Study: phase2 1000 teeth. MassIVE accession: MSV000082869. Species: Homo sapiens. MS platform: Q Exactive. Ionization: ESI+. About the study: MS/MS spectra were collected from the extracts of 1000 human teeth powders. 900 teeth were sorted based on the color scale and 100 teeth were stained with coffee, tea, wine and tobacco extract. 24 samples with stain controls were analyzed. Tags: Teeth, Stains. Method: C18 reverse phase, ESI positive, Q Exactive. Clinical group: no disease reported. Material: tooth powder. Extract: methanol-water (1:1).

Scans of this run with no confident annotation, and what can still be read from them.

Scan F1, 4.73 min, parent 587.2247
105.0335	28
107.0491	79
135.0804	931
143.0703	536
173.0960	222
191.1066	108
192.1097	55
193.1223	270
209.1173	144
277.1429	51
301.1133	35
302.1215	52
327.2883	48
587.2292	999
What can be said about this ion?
Fragments with one fitting formula: 143.0703 C7H11O3+, 135.0804 C9H11O+, 107.0491 C7H7O+.

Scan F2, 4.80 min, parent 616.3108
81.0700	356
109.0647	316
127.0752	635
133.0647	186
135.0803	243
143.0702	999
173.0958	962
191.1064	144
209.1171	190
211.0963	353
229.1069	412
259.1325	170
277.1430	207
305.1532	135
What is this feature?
C33H46NO10+; most likely C33H42O10 as [M+NH4]+. No structure assigned. Likely class: Benzene and substituted derivatives. This scan alone may not settle the call.
Annotated peaks: 81.0700 = C6H9+; 109.0647 = C7H9O+; 127.0752 = C7H11O2+; 133.0647 = C9H9O+; 135.0803 = C9H11O+; 143.0702 = C7H11O3+; 173.0958 = C12H13O+; 191.1064 = C12H15O2+; 209.1171 = C12H17O3+; 211.0963 = C11H15O4+; 229.1069 = C11H17O5+; 259.1325 = C16H19O3+; 277.1430 = C16H21O4+; 305.1532 = C21H21O2+

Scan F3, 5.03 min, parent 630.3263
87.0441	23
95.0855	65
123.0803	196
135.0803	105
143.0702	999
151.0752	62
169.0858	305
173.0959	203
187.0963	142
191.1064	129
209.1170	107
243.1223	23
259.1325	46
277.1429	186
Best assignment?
Formula candidates: C34H48NO10+ (100% of fragment height). If right, neutral C34H44O10, [M+NH4]+. Assuming C34H48NO10+: main product ions: 277.1429 C16H21O4+, 259.1325 C16H19O3+, 209.1170 C12H17O3+, 191.1064 C12H15O2+, 187.0963 C9H15O4+, 173.0959 C12H13O+, 169.0858 C9H13O3+, 151.0752 C9H11O2+, 143.0702 C7H11O3+, 135.0803 C9H11O+, 123.0803 C8H11O+, 95.0855 C7H11+.

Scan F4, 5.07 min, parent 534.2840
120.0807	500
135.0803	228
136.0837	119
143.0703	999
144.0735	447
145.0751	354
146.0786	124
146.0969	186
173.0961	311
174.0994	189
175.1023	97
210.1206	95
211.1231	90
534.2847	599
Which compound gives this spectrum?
Fragments with one fitting formula: 146.0969 C10H12N+, 143.0703 C7H11O3+, 135.0803 C9H11O+, 120.0807 C8H10N+.

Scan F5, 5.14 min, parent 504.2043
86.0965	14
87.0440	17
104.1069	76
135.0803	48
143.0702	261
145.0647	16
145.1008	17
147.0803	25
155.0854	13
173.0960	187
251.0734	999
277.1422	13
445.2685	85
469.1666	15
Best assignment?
Formula candidates: C26H34NO7S+ (93% of fragment height). Assuming C26H34NO7S+: peaks explained: 251.0734 C13H15O3S+, 173.0960 C12H13O+, 143.0702 C7H11O3+, 135.0803 C9H11O+, 104.1069 C5H14NO+.

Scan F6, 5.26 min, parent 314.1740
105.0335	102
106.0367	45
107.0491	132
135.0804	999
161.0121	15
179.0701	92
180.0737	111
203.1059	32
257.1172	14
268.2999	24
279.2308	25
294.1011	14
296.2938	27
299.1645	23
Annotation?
Best ion formula, uncertain: C19H24NO3+.
Annotated peaks: 105.0335 = C7H5O+; 107.0491 = C7H7O+; 135.0804 = C9H11O+; 179.0701 = C10H11O3+

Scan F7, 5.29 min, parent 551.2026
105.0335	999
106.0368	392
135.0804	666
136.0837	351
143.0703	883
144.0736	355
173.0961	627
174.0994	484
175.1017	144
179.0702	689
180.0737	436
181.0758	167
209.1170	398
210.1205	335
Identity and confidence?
[M+K]+ of C29H36O8; a weak lead is C=C(C)C(=O)OCC(O)COc1ccc(C(C)(C)c2ccc(OCC(O)COC(=O)C(=C)C)cc2)cc1 or something close to it. This ion alone may not settle the call.
Annotated peaks: 105.0335 = C7H5O+; 135.0804 = C9H11O+; 143.0703 = C7H11O3+; 173.0961 = C12H13O+; 179.0702 = C10H11O3+; 209.1170 = C12H17O3+

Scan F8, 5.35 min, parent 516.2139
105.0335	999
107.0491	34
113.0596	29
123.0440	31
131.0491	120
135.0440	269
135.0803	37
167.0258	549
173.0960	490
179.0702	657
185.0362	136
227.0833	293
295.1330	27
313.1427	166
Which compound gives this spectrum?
Formula candidates: C27H35NO7P+ (100% of fragment height).

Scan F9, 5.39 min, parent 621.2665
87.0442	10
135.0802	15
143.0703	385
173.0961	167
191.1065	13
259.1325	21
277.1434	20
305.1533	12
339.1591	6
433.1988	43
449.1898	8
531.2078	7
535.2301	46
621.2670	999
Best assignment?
C33H42NaO10+; most likely C33H42O10 as [M+Na]+. No structure assigned. Likely class: Benzene and substituted derivatives. This ion alone may not settle the call.
Annotated peaks: 143.0703 = C7H11O3+; 173.0961 = C12H13O+; 259.1325 = C16H19O3+; 277.1434 = C16H21O4+; 621.2670 = precursor

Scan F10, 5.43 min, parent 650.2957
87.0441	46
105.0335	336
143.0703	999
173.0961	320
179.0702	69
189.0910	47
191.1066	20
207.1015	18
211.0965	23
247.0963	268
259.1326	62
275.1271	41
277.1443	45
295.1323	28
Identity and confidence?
C36H44NO10+; most likely C36H40O10 as [M+NH4]+. No structure assigned. Likely class: Benzene and substituted derivatives.
Annotated peaks: 87.0441 = C4H7O2+; 105.0335 = C7H5O+; 143.0703 = C7H11O3+; 173.0961 = C12H13O+; 179.0702 = C10H11O3+; 189.0910 = C12H13O2+; 247.0963 = C14H15O4+; 259.1326 = C16H19O3+; 275.1271 = C16H19O4+; 277.1443 = C16H21O4+

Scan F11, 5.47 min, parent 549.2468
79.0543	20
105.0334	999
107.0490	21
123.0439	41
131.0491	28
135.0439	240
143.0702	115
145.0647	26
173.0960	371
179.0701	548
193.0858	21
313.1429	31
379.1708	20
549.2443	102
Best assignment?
Formula candidates: C32H37O8+ (97% of fragment height). Assuming C32H37O8+: main product ions: 179.0701 C10H11O3+, 173.0960 C12H13O+, 143.0702 C7H11O3+, 135.0439 C8H7O2+, 123.0439 C7H7O2+, 105.0334 C7H5O+.

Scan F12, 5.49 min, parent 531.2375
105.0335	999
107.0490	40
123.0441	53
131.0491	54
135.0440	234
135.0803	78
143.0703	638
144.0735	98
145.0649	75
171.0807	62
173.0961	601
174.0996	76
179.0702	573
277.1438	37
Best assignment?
Formula candidates: C32H35O7+ (89% of fragment height); C20H39N2O14+ (96% of fragment height). Assuming C32H35O7+: main product ions: 179.0702 C10H11O3+, 173.0961 C12H13O+, 171.0807 C12H11O+, 145.0649 C10H9O+, 143.0703 C7H11O3+, 135.0803 C9H11O+, 135.0440 C8H7O2+, 131.0491 C9H7O+, 123.0441 C7H7O2+, 107.0490 C7H7O+, 105.0335 C7H5O+.

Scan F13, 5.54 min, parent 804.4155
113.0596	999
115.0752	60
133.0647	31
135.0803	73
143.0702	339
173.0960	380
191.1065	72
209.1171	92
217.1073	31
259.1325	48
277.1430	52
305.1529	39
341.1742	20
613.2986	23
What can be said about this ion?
Fragments with one fitting formula: 143.0702 C7H11O3+, 135.0803 C9H11O+, 115.0752 C6H11O2+, 113.0596 C6H9O2+.

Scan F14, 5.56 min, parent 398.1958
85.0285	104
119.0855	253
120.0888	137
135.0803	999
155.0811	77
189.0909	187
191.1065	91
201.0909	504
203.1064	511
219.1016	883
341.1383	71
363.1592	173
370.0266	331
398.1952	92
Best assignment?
C23H28NO5+; most likely C23H24O5 as [M+NH4]+. No structure assigned.
Annotated peaks: 85.0285 = C4H5O2+; 119.0855 = C9H11+; 135.0803 = C9H11O+; 189.0909 = C12H13O2+; 191.1065 = C12H15O2+; 201.0909 = C13H13O2+; 203.1064 = C13H15O2+; 219.1016 = C13H15O3+; 341.1383 = C20H21O5+; 363.1592 = C23H23O4+; 398.1952 = precursor
Chance of each structure for C23H24O5 [M+NH4]+: C=C(C)C(=O)Oc1ccc(C(C)(C)c2ccc(OC(=O)C(=C)CO)cc2)cc1 (in silico) (10%); not listed (90%)

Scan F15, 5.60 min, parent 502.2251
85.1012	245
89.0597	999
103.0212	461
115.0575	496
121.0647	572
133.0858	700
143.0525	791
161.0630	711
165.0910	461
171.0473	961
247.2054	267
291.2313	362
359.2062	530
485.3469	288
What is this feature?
Formula candidates: C27H36NO6S+ (90% of fragment height). Assuming C27H36NO6S+: peaks explained: 291.2313 C19H31O2+, 247.2054 C17H27O+, 171.0473 C8H11O2S+, 165.0910 C10H13O2+, 161.0630 C7H13O2S+, 143.0525 C7H11OS+, 121.0647 C8H9O+, 115.0575 C6H11S+, 103.0212 C4H7OS+, 85.1012 C6H13+.
